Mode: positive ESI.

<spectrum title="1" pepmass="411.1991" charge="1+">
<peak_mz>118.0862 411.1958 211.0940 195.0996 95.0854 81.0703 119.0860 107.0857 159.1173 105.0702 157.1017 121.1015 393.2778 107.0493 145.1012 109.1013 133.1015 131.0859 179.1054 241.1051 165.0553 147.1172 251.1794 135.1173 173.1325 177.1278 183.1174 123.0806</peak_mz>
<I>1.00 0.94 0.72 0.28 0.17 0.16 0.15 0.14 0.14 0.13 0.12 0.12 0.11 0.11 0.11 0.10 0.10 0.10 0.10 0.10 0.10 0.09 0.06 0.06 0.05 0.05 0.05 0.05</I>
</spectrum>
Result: Small ions: 159.1173 C12H15+, 157.1017 C12H13+, 147.1172 C11H15+, 145.1012 C11H13+, 135.1173 C10H15+, 133.1015 C10H13+, 131.0859 C10H11+, 121.1015 C9H13+, 119.0860 C9H11+, 118.0862 C5H12NO2+, 109.1013 C8H13+, 107.0857 C8H11+, 107.0493 C7H7O+, 105.0702 C8H9+, 95.0854 C7H11+, 81.0703 C6H9+. Retention time: 4.7 min.

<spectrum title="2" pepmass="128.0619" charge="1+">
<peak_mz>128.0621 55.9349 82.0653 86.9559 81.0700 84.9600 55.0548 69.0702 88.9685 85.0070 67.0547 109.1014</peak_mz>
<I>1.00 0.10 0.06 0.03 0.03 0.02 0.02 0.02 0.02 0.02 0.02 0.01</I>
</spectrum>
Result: Likely inorganic or metal-containing ion. This scan alone may not settle the call. Retention time: 4.7 min.

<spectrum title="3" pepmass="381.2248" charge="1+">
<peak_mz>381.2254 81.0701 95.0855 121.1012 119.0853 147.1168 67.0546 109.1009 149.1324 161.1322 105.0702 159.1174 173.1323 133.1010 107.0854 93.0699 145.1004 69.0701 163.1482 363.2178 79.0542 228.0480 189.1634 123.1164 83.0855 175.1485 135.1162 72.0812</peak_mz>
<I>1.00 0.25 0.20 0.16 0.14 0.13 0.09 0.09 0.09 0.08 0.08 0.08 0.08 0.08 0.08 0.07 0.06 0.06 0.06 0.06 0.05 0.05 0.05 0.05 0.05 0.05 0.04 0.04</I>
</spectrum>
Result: Small ions: 173.1323 C13H17+, 163.1482 C12H19+, 161.1322 C12H17+, 159.1174 C12H15+, 149.1324 C11H17+, 147.1168 C11H15+, 145.1004 C11H13+, 135.1162 C10H15+, 133.1010 C10H13+, 123.1164 C9H15+, 121.1012 C9H13+, 119.0853 C9H11+, 109.1009 C8H13+, 107.0854 C8H11+, 105.0702 C8H9+, 95.0855 C7H11+, 93.0699 C7H9+, 83.0855 C6H11+, 81.0701 C6H9+, 79.0542 C6H7+, 72.0812 C4H10N+, 69.0701 C5H9+, 67.0546 C5H7+. Retention time: 4.7 min.

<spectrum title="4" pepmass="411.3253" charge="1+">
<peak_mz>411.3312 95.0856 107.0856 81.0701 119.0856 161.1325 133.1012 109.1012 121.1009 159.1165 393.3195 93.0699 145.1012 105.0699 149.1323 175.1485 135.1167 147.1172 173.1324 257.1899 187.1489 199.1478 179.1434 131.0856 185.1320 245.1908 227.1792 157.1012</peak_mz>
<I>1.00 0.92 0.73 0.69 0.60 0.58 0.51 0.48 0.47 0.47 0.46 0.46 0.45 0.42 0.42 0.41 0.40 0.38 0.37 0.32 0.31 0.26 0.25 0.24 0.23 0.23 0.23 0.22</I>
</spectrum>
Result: Small ions: 173.1324 C13H17+, 161.1325 C12H17+, 159.1165 C12H15+, 157.1012 C12H13+, 149.1323 C11H17+, 147.1172 C11H15+, 145.1012 C11H13+, 135.1167 C10H15+, 133.1012 C10H13+, 131.0856 C10H11+, 121.1009 C9H13+, 119.0856 C9H11+, 109.1012 C8H13+, 107.0856 C8H11+, 105.0699 C8H9+, 95.0856 C7H11+, 93.0699 C7H9+, 81.0701 C6H9+. Retention time: 4.7 min.

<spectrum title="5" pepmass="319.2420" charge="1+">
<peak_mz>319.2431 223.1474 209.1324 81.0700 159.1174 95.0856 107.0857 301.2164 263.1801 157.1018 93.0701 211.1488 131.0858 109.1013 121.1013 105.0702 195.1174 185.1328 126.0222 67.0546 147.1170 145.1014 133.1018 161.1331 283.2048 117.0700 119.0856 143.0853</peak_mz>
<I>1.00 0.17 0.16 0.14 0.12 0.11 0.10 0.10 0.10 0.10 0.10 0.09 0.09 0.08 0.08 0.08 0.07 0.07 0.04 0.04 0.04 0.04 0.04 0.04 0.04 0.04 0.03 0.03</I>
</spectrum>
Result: Tentative composition C24H31+. This scan alone may not settle the call. Retention time: 4.7 min.
Peak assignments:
- m/z 67.0546 C5H7+
- m/z 81.0700 C6H9+
- m/z 93.0701 C7H9+
- m/z 95.0856 C7H11+
- m/z 105.0702 C8H9+
- m/z 107.0857 C8H11+
- m/z 109.1013 C8H13+
- m/z 117.0700 C9H9+
- m/z 119.0856 C9H11+
- m/z 121.1013 C9H13+
- m/z 131.0858 C10H11+
- m/z 133.1018 C10H13+
- m/z 143.0853 C11H11+
- m/z 145.1014 C11H13+
- m/z 147.1170 C11H15+
- m/z 157.1018 C12H13+
- m/z 159.1174 C12H15+
- m/z 161.1331 C12H17+
- m/z 185.1328 C14H17+
- m/z 195.1174 C15H15+
- m/z 209.1324 C16H17+
- m/z 211.1488 C16H19+
- m/z 223.1474 C17H19+ loss of C7H12
- m/z 263.1801 C20H23+ loss of C4H8
- m/z 319.2431 C24H31+ precursor

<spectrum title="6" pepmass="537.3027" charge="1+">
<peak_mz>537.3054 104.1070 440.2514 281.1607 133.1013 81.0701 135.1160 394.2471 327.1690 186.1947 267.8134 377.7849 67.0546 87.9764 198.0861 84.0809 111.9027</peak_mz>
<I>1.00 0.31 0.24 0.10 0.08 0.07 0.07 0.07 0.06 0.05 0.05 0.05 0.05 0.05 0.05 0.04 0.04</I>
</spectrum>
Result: Ion C28H42N4NaO5+, likely [M+Na]+ of C28H42N4O5; structure open. This ion alone may not settle the call. Retention time: 4.7 min.
Peak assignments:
- m/z 67.0546 C5H7+
- m/z 81.0701 C6H9+
- m/z 84.0809 C5H10N+
- m/z 104.1070 C5H14NO+
- m/z 133.1013 C10H13+
- m/z 135.1160 C10H15+
- m/z 281.1607 C13H21N4O3+
- m/z 440.2514 C23H35N3NaO4+ loss of C5H7NO
- m/z 537.3054 C28H42N4NaO5+ precursor

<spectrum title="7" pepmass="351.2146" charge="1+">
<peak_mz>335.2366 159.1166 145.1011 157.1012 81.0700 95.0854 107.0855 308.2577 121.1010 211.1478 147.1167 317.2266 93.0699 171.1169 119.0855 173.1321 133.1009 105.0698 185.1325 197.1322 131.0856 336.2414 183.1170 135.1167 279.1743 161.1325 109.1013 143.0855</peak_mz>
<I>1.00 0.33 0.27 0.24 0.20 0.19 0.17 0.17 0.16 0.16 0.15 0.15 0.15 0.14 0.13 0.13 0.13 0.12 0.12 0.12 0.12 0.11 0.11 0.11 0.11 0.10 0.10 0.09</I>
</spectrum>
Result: Tentative composition C20H31O5+. Retention time: 4.7 min.
Peak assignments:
- m/z 81.0700 C6H9+
- m/z 93.0699 C7H9+
- m/z 95.0854 C7H11+
- m/z 105.0698 C8H9+
- m/z 107.0855 C8H11+
- m/z 109.1013 C8H13+
- m/z 119.0855 C9H11+
- m/z 121.1010 C9H13+
- m/z 131.0856 C10H11+
- m/z 133.1009 C10H13+
- m/z 135.1167 C10H15+
- m/z 143.0855 C11H11+
- m/z 145.1011 C11H13+
- m/z 147.1167 C11H15+
- m/z 157.1012 C12H13+
- m/z 159.1166 C12H15+
- m/z 161.1325 C12H17+
- m/z 171.1169 C13H15+
- m/z 173.1321 C13H17+
- m/z 183.1170 C14H15+
- m/z 185.1325 C14H17+
- m/z 279.1743 C20H23O+ loss of H8O4

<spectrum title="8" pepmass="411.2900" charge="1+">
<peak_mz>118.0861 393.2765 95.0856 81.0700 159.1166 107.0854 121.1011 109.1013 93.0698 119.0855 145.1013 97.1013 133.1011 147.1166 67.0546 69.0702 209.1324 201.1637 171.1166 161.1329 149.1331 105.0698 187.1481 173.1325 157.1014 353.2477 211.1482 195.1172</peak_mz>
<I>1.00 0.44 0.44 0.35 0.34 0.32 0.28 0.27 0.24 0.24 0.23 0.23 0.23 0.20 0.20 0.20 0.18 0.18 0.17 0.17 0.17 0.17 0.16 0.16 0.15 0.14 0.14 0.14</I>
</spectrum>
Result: Small ions: 173.1325 C13H17+, 171.1166 C13H15+, 161.1329 C12H17+, 159.1166 C12H15+, 157.1014 C12H13+, 149.1331 C11H17+, 147.1166 C11H15+, 145.1013 C11H13+, 133.1011 C10H13+, 121.1011 C9H13+, 119.0855 C9H11+, 118.0861 C5H12NO2+, 109.1013 C8H13+, 107.0854 C8H11+, 105.0698 C8H9+, 97.1013 C7H13+, 95.0856 C7H11+, 93.0698 C7H9+, 81.0700 C6H9+, 69.0702 C5H9+, 67.0546 C5H7+. Retention time: 4.7 min.

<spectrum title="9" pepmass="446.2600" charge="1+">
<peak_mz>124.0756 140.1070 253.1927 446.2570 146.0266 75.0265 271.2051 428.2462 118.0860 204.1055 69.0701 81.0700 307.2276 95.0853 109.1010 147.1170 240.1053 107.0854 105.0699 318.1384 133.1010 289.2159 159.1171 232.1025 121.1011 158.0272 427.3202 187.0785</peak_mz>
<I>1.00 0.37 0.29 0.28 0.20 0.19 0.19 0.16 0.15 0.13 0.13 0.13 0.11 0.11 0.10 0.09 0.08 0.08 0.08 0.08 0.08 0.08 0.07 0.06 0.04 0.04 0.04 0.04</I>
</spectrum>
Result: Small ions: 159.1171 C12H15+, 147.1170 C11H15+, 140.1070 C8H14NO+, 133.1010 C10H13+, 118.0860 C5H12NO2+, 109.1010 C8H13+, 107.0854 C8H11+, 105.0699 C8H9+, 95.0853 C7H11+, 81.0700 C6H9+, 69.0701 C5H9+. Retention time: 4.7 min.

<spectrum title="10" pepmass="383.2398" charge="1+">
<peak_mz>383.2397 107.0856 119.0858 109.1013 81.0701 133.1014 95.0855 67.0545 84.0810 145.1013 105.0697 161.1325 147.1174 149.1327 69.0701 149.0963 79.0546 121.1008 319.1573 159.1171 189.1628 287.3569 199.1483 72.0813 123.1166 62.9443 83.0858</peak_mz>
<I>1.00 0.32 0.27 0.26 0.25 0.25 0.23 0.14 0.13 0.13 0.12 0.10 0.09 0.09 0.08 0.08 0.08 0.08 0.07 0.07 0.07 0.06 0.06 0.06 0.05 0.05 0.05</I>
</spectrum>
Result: Small ions: 161.1325 C12H17+, 159.1171 C12H15+, 149.1327 C11H17+, 149.0963 C10H13O+, 147.1174 C11H15+, 145.1013 C11H13+, 133.1014 C10H13+, 123.1166 C9H15+, 121.1008 C9H13+, 119.0858 C9H11+, 109.1013 C8H13+, 107.0856 C8H11+, 105.0697 C8H9+, 95.0855 C7H11+, 84.0810 C5H10N+, 83.0858 C6H11+, 81.0701 C6H9+, 79.0546 C6H7+, 72.0813 C4H10N+, 69.0701 C5H9+, 67.0545 C5H7+. Often a marker: 84.0810 (lysine or pipecolate immonium); isomers are possible. Retention time: 4.7 min.

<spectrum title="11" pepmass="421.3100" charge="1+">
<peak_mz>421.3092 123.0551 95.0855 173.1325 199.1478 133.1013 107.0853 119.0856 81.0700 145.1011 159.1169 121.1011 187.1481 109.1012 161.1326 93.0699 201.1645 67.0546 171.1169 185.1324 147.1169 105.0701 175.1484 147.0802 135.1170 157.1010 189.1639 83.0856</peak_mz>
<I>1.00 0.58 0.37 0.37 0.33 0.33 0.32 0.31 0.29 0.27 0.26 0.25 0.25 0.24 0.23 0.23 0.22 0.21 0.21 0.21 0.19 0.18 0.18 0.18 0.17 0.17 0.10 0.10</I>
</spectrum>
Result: The ion is C29H41O2+. This scan alone may not settle the call. Retention time: 4.7 min.
Peak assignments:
- m/z 67.0546 C5H7+
- m/z 81.0700 C6H9+
- m/z 83.0856 C6H11+
- m/z 93.0699 C7H9+
- m/z 95.0855 C7H11+
- m/z 105.0701 C8H9+
- m/z 107.0853 C8H11+
- m/z 109.1012 C8H13+
- m/z 119.0856 C9H11+
- m/z 121.1011 C9H13+
- m/z 133.1013 C10H13+
- m/z 135.1170 C10H15+
- m/z 145.1011 C11H13+
- m/z 147.0802 C10H11O+
- m/z 147.1169 C11H15+
- m/z 157.1010 C12H13+
- m/z 159.1169 C12H15+
- m/z 161.1326 C12H17+
- m/z 171.1169 C13H15+
- m/z 173.1325 C13H17+
- m/z 175.1484 C13H19+
- m/z 185.1324 C14H17+
- m/z 187.1481 C14H19+
- m/z 189.1639 C14H21+
- m/z 199.1478 C15H19+
- m/z 201.1645 C15H21+
- m/z 421.3092 C29H41O2+ precursor

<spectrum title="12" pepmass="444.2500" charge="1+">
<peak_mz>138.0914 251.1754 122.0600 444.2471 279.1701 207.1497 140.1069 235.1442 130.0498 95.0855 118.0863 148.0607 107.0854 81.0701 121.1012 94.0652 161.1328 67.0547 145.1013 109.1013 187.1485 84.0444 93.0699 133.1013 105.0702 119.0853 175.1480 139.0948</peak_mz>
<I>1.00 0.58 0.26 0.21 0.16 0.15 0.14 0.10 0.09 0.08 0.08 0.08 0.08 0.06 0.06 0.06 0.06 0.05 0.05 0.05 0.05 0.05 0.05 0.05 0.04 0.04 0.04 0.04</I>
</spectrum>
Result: Small ions: 161.1328 C12H17+, 145.1013 C11H13+, 140.1069 C8H14NO+, 138.0914 C8H12NO+, 130.0498 C5H8NO3+, 122.0600 C7H8NO+, 121.1012 C9H13+, 118.0863 C5H12NO2+, 109.1013 C8H13+, 107.0854 C8H11+, 95.0855 C7H11+, 94.0652 C6H8N+, 81.0701 C6H9+, 67.0547 C5H7+. Candidate ion formulas, none certain: C24H34N3O5+ (score 0.12, explains 100%). Retention time: 4.7 min.

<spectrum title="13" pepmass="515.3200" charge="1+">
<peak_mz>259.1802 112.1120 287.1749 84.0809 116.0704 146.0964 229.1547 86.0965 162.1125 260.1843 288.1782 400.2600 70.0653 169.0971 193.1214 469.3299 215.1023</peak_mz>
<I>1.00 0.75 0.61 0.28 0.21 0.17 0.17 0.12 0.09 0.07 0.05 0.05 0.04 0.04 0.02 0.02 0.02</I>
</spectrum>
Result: Ion C28H43N4O5+, likely [M+H]+ of C28H42N4O5; structure open. Retention time: 4.7 min.
Peak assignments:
- m/z 70.0653 C4H8N+
- m/z 84.0809 C5H10N+
- m/z 86.0965 C5H12N+
- m/z 112.1120 C7H14N+
- m/z 116.0704 C5H10NO2+
- m/z 146.0964 C10H12N+
- m/z 162.1125 C7H16NO3+
- m/z 169.0971 C8H13N2O2+
- m/z 229.1547 C11H21N2O3+
- m/z 259.1802 C16H23N2O+
- m/z 287.1749 C17H23N2O2+
- m/z 400.2600 C23H34N3O3+

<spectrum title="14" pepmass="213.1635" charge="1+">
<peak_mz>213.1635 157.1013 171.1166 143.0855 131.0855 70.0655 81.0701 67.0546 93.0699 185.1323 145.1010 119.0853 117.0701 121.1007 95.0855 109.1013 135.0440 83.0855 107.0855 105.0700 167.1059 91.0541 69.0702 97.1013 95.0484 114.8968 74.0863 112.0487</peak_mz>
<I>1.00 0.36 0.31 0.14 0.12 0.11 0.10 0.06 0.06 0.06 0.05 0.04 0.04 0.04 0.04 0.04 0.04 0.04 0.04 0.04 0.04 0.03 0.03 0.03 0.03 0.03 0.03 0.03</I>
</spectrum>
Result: Mass differences fit C2H4 to 185.1323, C3H6 to 171.1166, C4H8 to 157.1013, C5H8 to 145.1010. Small ions: 171.1166 C13H15+, 157.1013 C12H13+, 145.1010 C11H13+, 143.0855 C11H11+, 131.0855 C10H11+, 121.1007 C9H13+, 119.0853 C9H11+, 117.0701 C9H9+, 109.1013 C8H13+, 107.0855 C8H11+, 105.0700 C8H9+, 95.0855 C7H11+, 93.0699 C7H9+, 91.0541 C7H7+, 83.0855 C6H11+, 81.0701 C6H9+, 69.0702 C5H9+, 67.0546 C5H7+. Retention time: 4.7 min.

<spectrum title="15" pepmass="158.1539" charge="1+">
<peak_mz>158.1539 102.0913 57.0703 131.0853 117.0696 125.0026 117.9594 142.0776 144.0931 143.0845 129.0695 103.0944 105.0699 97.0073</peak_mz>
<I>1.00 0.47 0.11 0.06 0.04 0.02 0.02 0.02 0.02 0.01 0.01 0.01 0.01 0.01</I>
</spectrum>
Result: Ion C9H20NO+, likely [M+H]+ of C9H19NO; structure open. This scan alone may not settle the call. Retention time: 4.6 min.
Peak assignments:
- m/z 57.0703 C4H9+
- m/z 102.0913 C5H12NO+ loss of C4H8
- m/z 158.1539 C9H20NO+ precursor

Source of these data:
Organism: Mus musculus
Acquired on: Q Exactive
Sample: material: stool; treatment: MV; method: C18 reverse phase, positive mode, Q Exactive; latitude and longitude as deposited: 42.06 N, 87.67 W; time: post stress; sleep: sleep deprivation; extract: methanol-water (1:1); strain: C57BL/6N
Data set: ONR Primary - Stool
